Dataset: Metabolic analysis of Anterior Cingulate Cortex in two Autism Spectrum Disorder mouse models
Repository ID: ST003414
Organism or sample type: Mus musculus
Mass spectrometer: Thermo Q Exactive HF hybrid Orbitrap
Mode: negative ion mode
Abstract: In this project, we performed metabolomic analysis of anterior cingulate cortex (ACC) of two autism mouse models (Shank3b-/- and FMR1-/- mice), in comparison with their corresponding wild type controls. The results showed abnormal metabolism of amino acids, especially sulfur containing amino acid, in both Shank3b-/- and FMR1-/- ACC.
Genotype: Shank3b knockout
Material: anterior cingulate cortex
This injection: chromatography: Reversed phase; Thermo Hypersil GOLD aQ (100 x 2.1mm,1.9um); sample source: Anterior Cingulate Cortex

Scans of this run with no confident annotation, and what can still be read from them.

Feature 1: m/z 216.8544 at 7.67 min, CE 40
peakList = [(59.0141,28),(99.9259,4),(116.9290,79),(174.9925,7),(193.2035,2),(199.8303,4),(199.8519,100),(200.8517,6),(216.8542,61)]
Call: Likely inorganic or metal-containing ion. Estimated probability 0.80.

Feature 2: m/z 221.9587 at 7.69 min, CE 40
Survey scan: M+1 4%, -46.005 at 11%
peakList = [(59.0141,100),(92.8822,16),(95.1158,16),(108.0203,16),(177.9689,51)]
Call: Mass differences fit CO2 to 177.9689.

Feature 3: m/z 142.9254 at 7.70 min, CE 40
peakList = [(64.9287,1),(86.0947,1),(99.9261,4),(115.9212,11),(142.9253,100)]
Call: Tentative composition C3BrN2-. This scan alone may not settle the call.

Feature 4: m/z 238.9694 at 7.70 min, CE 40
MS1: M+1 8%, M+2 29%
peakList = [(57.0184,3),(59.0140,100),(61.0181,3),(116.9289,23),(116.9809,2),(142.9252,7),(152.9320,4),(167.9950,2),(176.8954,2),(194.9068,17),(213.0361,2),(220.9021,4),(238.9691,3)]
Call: Ranked ion formulas (unconfirmed): C6H7O6S2- (34% of fragment height).

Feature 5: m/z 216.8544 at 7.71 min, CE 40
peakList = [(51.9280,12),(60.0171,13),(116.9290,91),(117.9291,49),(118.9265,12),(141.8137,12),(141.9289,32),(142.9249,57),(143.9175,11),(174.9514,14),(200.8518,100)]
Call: Likely inorganic or metal-containing ion. Estimated probability 0.80.

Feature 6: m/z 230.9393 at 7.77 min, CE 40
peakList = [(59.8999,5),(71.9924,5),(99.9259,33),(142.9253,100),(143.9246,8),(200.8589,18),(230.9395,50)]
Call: Likely inorganic or metal-containing ion. Estimated probability 0.80. The spectrum may be mixed.

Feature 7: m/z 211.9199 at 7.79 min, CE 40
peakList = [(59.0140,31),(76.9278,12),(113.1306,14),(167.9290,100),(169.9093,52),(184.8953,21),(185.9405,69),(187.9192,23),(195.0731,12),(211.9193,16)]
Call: Likely inorganic or metal-containing ion. Estimated probability 0.80.

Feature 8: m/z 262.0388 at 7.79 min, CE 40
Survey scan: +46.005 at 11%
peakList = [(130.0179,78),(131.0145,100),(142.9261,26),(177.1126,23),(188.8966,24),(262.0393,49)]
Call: Ranked ion formulas (unconfirmed): C12H9ClN3O2- (56% of fragment height).

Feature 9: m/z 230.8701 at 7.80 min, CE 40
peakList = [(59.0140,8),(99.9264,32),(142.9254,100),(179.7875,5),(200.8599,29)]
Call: Likely inorganic or metal-containing ion. Estimated probability 0.80.

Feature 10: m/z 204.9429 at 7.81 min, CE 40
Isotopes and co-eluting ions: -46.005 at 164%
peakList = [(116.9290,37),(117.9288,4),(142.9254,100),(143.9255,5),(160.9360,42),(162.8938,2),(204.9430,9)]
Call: Likely inorganic or metal-containing ion. Estimated probability 0.80.

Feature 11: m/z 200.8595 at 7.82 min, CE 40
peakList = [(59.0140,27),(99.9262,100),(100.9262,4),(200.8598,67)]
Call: Likely inorganic or metal-containing ion. This scan alone may not settle the call. Estimated probability 0.78.

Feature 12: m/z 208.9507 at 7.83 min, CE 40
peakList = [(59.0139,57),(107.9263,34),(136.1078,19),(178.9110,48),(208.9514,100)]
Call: Likely inorganic or metal-containing ion. This scan alone may not settle the call. Estimated probability 0.78.

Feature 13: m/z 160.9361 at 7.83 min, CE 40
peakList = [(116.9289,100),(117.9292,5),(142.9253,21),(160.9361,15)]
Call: Likely inorganic or metal-containing ion. Estimated probability 0.80.

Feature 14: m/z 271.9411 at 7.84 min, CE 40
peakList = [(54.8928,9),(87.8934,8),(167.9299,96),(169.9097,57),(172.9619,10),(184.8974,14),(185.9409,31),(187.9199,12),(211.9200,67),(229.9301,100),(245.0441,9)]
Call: Likely inorganic or metal-containing ion. Estimated probability 0.80.

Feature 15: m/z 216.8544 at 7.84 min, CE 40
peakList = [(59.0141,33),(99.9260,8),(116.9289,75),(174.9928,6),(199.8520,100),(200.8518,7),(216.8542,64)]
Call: Likely inorganic or metal-containing ion. Estimated probability 0.80.

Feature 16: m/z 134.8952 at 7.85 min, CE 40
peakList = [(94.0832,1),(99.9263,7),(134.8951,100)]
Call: Likely inorganic or metal-containing ion. This scan alone may not settle the call. Estimated probability 0.78.

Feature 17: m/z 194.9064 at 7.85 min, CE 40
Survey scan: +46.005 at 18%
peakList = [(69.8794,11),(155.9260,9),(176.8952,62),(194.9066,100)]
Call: Likely inorganic or metal-containing ion. This scan alone may not settle the call. Estimated probability 0.78.

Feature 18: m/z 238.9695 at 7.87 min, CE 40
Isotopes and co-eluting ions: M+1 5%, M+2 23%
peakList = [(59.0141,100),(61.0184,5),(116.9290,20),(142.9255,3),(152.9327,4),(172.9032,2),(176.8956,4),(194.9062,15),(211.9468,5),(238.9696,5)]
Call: Ranked ion formulas (unconfirmed): C6H7O6S2- (48% of fragment height). If right, neutral C6H8O6S2, [M-H]-. Assuming C6H7O6S2-: assigned ions: 152.9327 C2HO4S2-, 59.0141 C2H3O2-.

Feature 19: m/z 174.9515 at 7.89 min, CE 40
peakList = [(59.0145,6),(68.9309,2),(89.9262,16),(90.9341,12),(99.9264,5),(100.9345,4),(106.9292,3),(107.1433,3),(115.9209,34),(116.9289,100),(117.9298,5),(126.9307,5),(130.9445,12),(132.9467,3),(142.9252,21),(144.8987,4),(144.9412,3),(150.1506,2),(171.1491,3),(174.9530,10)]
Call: Likely inorganic or metal-containing ion. Estimated probability 0.80. The spectrum may be mixed.

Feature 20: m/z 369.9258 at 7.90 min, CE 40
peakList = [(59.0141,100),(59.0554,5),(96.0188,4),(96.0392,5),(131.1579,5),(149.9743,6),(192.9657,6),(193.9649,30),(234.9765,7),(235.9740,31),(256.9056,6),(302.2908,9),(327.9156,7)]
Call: Likely inorganic or metal-containing ion. Estimated probability 0.80.

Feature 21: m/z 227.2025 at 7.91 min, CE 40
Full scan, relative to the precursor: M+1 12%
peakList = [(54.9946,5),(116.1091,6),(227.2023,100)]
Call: Tentative composition C14H27O2-. This scan alone may not settle the call.

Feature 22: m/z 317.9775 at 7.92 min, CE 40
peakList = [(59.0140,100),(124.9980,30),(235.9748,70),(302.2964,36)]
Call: Likely salt cluster ion: C6H11NO8PNaK-. This scan alone may not settle the call. Estimated probability 0.83.
